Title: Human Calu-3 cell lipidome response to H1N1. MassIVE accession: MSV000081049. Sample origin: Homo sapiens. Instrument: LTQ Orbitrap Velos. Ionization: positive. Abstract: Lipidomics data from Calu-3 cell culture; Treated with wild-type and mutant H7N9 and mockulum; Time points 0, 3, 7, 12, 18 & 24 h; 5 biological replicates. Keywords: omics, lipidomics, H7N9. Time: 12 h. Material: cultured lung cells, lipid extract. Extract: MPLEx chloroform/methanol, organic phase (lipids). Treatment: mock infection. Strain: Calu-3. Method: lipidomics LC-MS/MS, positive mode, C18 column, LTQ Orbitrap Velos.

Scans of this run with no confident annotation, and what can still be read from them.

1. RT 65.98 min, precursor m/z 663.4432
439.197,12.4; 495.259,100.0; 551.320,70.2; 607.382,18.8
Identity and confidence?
Precursor loses C4H8 to 607.382. Tentative formulas, best first: C38H63O9+ (score 0.12, explains 88%). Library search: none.

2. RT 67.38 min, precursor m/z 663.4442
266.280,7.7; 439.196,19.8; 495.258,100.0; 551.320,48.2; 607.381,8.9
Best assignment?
Tentative formulas, best first: C38H63O9+ (score 0.11, explains 55%). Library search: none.

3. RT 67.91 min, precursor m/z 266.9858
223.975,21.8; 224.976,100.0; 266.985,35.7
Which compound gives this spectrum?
Reads as inorganic or metal-containing ion.

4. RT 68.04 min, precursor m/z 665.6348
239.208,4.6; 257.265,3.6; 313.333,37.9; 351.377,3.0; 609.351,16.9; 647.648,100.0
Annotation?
Reads as inorganic or metal-containing ion. This scan alone may not settle the call.

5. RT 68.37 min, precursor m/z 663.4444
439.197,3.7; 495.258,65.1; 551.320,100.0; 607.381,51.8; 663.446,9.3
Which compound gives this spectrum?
Precursor loses C4H8 to 607.381. Tentative formulas, best first: C36H64NaO9+ (score 0.28, explains 82%); C38H63O9+ (score 0.11, explains 81%). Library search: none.

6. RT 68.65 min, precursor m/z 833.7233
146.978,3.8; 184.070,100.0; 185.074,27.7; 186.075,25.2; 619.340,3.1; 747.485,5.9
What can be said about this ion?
Ion formula probably C46H98N4O6P+. Another ion of the same compound would help confirm this.

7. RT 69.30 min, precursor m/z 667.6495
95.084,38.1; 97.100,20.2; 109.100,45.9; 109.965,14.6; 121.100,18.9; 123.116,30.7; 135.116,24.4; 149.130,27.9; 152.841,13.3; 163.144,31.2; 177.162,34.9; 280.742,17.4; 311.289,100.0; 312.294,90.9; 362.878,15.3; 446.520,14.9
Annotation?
Low-mass fragments fit 163.144 C7H19N2O2+, 135.116 C10H15+, 121.100 C9H13+. No confident formula. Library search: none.

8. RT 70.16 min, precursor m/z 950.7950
311.283,5.2; 312.244,3.3; 340.315,4.5; 601.689,12.3; 602.607,5.2; 603.596,34.4; 604.578,100.0 C36H79NO3P+; 605.576,79.2; 606.361,3.6; 625.608,3.7; 627.708,3.3; 628.635,3.5; 629.699,3.1; 649.643,7.8; 650.628,18.2; 651.519,27.6; 653.641,6.7 C42H85O4+; 915.873,7.1; 932.824,11.3; 933.829,94.1
Which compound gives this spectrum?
Ion formula probably C57H109NO7P+.

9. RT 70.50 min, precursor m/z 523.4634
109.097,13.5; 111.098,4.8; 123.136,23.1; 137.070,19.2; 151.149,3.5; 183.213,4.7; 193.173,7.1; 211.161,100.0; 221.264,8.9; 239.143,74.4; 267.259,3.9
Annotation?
Ion formula probably C33H61O4+. What was isolated is the M+2 isotope of that ion.

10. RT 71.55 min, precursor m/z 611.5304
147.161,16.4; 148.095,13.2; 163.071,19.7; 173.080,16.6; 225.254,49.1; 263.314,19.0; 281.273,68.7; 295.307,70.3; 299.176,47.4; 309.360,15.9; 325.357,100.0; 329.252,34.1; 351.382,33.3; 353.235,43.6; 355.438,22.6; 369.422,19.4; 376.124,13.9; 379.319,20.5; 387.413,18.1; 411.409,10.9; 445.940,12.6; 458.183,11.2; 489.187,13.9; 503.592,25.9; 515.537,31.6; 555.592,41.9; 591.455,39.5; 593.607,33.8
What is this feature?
Low-mass fragments fit 147.161 C6H19N4+. No confident formula. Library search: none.

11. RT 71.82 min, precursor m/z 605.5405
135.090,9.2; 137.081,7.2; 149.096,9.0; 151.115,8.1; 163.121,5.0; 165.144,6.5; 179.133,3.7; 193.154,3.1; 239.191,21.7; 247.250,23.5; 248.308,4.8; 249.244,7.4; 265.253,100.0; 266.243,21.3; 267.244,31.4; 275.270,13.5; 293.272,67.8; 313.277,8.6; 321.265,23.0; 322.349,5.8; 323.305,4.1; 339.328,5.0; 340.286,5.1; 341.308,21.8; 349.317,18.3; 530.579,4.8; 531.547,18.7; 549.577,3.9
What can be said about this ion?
Ion formula probably C39H71O4+. What was isolated is the M+2 isotope of that ion.

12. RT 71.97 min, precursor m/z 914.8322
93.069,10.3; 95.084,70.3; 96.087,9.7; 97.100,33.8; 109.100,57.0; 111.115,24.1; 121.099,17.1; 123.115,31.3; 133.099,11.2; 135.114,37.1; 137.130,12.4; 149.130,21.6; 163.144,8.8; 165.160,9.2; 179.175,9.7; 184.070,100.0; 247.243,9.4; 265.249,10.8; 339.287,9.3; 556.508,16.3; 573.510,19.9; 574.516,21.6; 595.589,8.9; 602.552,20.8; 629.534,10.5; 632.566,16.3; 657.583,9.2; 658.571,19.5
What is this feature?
Low-mass fragments fit 163.144 C7H19N2O2+. No confident formula. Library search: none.

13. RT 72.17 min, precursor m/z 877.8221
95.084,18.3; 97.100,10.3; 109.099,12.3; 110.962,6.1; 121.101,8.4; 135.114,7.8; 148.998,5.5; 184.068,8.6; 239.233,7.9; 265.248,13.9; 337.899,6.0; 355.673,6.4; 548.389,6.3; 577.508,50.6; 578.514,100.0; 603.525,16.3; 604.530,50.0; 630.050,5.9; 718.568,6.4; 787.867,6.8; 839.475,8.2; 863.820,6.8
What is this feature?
Composition C56H109O6+; not identified further. Much of the strong signal is not assigned to this ion.

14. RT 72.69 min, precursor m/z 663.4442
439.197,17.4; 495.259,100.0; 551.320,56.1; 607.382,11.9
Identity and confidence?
Precursor loses C4H8 to 607.382. Tentative formulas, best first: C38H63O9+ (score 0.15, explains 86%). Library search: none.

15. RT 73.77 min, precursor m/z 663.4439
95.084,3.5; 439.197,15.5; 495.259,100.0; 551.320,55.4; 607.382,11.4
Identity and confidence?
Precursor loses C4H8 to 607.382. Tentative formulas, best first: C38H63O9+ (score 0.14, explains 77%). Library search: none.

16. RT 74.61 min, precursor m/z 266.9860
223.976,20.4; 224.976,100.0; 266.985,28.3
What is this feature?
Reads as inorganic or metal-containing ion.

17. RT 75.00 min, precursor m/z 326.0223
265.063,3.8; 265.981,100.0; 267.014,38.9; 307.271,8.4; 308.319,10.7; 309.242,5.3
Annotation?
Reads as inorganic or metal-containing ion. This scan alone may not settle the call.

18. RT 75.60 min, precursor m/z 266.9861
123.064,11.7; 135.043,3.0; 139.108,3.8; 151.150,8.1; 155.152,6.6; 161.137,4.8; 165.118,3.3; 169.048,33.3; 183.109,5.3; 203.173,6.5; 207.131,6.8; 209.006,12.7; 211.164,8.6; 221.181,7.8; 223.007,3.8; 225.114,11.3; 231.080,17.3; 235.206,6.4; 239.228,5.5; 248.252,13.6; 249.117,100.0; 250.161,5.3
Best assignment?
Reads as inorganic or metal-containing ion. This scan alone may not settle the call.

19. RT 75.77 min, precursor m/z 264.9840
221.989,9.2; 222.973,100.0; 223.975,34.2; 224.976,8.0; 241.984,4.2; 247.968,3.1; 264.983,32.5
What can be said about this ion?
Reads as inorganic or metal-containing ion.
